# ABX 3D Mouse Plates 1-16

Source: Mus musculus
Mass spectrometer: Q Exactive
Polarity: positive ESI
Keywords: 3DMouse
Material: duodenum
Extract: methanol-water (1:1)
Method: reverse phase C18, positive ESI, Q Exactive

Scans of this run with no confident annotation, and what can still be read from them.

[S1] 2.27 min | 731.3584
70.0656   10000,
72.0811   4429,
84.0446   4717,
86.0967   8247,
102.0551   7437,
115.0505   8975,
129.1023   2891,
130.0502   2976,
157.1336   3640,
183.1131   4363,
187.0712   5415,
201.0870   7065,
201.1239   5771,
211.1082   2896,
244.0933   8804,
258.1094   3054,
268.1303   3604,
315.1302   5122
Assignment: Ion C30H51N8O13+, likely [M+H]+ of C30H50N8O13; structure open. Confidence 0.83.
Peak formulas, by exact mass: m/z 244.0933 C9H14N3O5+; m/z 211.1082 C10H15N2O3+; m/z 201.1239 C9H17N2O3+; m/z 201.0870 C8H13N2O4+; m/z 187.0712 C7H11N2O4+; m/z 183.1131 C9H15N2O2+; m/z 157.1336 C8H17N2O+; m/z 130.0502 C5H8NO3+; m/z 129.1023 C6H13N2O+; m/z 115.0505 C4H7N2O2+; m/z 102.0551 C4H8NO2+; m/z 86.0967 C5H12N+; m/z 84.0446 C4H6NO+; m/z 72.0811 C4H10N+; m/z 70.0656 C4H8N+

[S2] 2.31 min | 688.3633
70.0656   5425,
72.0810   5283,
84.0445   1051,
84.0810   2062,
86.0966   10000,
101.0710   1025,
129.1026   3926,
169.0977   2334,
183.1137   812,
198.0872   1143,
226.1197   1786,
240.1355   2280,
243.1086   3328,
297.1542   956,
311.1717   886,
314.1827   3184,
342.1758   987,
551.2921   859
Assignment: Fragments with one fitting formula: 169.0977 C8H13N2O2+, 129.1026 C6H13N2O+, 101.0710 C4H9N2O+, 86.0966 C5H12N+, 84.0810 C5H10N+, 84.0445 C4H6NO+, 72.0810 C4H10N+, 70.0656 C4H8N+. Possible markers: 86.0966 (leucine or isoleucine immonium), 84.0810 (lysine or pipecolate immonium), 70.0656 (proline immonium). No confident formula. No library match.

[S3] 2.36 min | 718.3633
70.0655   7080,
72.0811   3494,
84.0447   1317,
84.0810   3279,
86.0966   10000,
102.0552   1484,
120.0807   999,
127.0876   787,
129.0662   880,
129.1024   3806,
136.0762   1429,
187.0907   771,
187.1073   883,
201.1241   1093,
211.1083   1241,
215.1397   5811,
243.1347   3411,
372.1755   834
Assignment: Best ion formula, uncertain: C30H52N7O13+. Confidence 0.65.
Peak formulas, by exact mass: m/z 215.1397 C10H19N2O3+; m/z 211.1083 C10H15N2O3+; m/z 201.1241 C9H17N2O3+; m/z 187.1073 C8H15N2O3+; m/z 136.0762 C8H10NO+; m/z 129.1024 C6H13N2O+; m/z 129.0662 C5H9N2O2+; m/z 127.0876 C6H11N2O+; m/z 120.0807 C8H10N+; m/z 102.0552 C4H8NO2+; m/z 86.0966 C5H12N+; m/z 84.0810 C5H10N+; m/z 84.0447 C4H6NO+; m/z 72.0811 C4H10N+; m/z 70.0655 C4H8N+

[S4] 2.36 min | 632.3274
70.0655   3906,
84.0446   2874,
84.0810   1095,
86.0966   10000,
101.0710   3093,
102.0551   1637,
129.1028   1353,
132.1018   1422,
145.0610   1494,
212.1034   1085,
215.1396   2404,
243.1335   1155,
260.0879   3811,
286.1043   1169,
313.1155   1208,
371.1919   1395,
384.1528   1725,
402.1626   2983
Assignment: Ion C26H46N7O11+, likely [M+H]+ of C26H45N7O11; structure open. Confidence 0.75.
Peak formulas, by exact mass: m/z 402.1626 C15H24N5O8+; m/z 384.1528 C15H22N5O7+; m/z 313.1155 C12H17N4O6+; m/z 260.0879 C9H14N3O6+; m/z 243.1335 C11H19N2O4+; m/z 215.1396 C10H19N2O3+; m/z 212.1034 C9H14N3O3+; m/z 145.0610 C5H9N2O3+; m/z 132.1018 C6H14NO2+; m/z 129.1028 C6H13N2O+; m/z 102.0551 C4H8NO2+; m/z 101.0710 C4H9N2O+; m/z 86.0966 C5H12N+; m/z 84.0810 C5H10N+; m/z 84.0446 C4H6NO+; m/z 70.0655 C4H8N+

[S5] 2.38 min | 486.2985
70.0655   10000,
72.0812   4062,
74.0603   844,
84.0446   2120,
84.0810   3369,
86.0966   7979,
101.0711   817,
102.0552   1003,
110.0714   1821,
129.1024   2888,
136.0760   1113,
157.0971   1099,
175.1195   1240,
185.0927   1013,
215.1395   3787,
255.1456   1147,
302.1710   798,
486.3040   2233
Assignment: Fragments with one fitting formula: 136.0760 C8H10NO+, 129.1024 C6H13N2O+, 110.0714 C5H8N3+, 102.0552 C4H8NO2+, 101.0711 C4H9N2O+, 86.0966 C5H12N+, 84.0810 C5H10N+, 84.0446 C4H6NO+, 74.0603 C3H8NO+, 72.0812 C4H10N+, 70.0655 C4H8N+. Possible markers: 110.0714 (histidine immonium), 86.0966 (leucine or isoleucine immonium), 84.0810 (lysine or pipecolate immonium). No confident formula. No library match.

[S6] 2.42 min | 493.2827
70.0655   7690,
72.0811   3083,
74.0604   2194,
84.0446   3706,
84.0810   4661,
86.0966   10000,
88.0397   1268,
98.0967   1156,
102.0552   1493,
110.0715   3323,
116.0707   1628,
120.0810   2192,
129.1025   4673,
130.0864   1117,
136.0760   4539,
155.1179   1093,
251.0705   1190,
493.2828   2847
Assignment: Best ion formula, uncertain: C28H37N4O4+. Confidence 0.50.
Structure candidates for C28H36N4O4 [M+H]+, most likely first: O=C1C2c3cc(ccc3OC2c2ccc(O)cc2)C2CC(O)=NCCCN1CCCCNCCCN2: 21%; not listed: 79%
Peak formulas, by exact mass: m/z 493.2828 precursor; m/z 251.0705 C16H11O3+; m/z 155.1179 C8H15N2O+; m/z 136.0760 C8H10NO+; m/z 130.0864 C6H12NO2+; m/z 129.1025 C6H13N2O+; m/z 120.0810 C8H10N+; m/z 116.0707 C5H10NO2+; m/z 110.0715 C5H8N3+; m/z 102.0552 C4H8NO2+; m/z 98.0967 C6H12N+; m/z 88.0397 C3H6NO2+; m/z 86.0966 C5H12N+; m/z 84.0810 C5H10N+; m/z 84.0446 C4H6NO+; m/z 74.0604 C3H8NO+; m/z 72.0811 C4H10N+; m/z 70.0655 C4H8N+

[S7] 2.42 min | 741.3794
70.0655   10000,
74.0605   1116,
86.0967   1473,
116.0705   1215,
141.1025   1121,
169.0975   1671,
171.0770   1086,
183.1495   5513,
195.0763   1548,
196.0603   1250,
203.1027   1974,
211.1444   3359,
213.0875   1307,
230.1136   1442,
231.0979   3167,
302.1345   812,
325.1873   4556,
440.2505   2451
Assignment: Ion C32H53N8O12+, likely [M+H]+ of C32H52N8O12; structure open. Confidence 0.71.
Structure candidates for C32H52N8O12 [M+H]+, most likely first: CC(C)CC(NC(=O)C1CCCN1C(=O)C(C)NC(=O)C(CCC(=O)O)NC(=O)C(N)C(C)O)C(=O)NC(CC(N)=O)C(=O)N1CCCC1C(=O)O (in silico): 12%; not listed: 88%
Peak formulas, by exact mass: m/z 302.1345 C12H20N3O6+; m/z 231.0979 C9H15N2O5+; m/z 230.1136 C9H16N3O4+; m/z 213.0875 C9H13N2O4+; m/z 211.1444 C11H19N2O2+; m/z 203.1027 C8H15N2O4+; m/z 196.0603 C9H10NO4+; m/z 195.0763 C9H11N2O3+; m/z 183.1495 C10H19N2O+; m/z 171.0770 C7H11N2O3+; m/z 169.0975 C8H13N2O2+; m/z 141.1025 C7H13N2O+; m/z 116.0705 C5H10NO2+; m/z 86.0967 C5H12N+; m/z 74.0605 C3H8NO+; m/z 70.0655 C4H8N+

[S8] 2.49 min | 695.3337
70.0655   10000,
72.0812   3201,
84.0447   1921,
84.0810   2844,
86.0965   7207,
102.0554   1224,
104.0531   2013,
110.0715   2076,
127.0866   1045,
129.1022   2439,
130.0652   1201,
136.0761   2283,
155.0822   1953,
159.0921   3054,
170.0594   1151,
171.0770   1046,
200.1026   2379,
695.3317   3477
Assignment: Best ion formula, uncertain: C28H48N8NaO11+. Another ion of the same compound would help confirm this. Confidence 0.65.
Peak formulas, by exact mass: m/z 695.3317 precursor; m/z 200.1026 C8H14N3O3+; m/z 171.0770 C7H11N2O3+; m/z 170.0594 C11H8NO+; m/z 159.0921 C10H11N2+; m/z 155.0822 C7H11N2O2+; m/z 136.0761 C8H10NO+; m/z 130.0652 C9H8N+; m/z 129.1022 C6H13N2O+; m/z 127.0866 C6H11N2O+; m/z 110.0715 C5H8N3+; m/z 102.0554 C4H8NO2+; m/z 86.0965 C5H12N+; m/z 84.0810 C5H10N+; m/z 84.0447 C4H6NO+; m/z 72.0812 C4H10N+; m/z 70.0655 C4H8N+
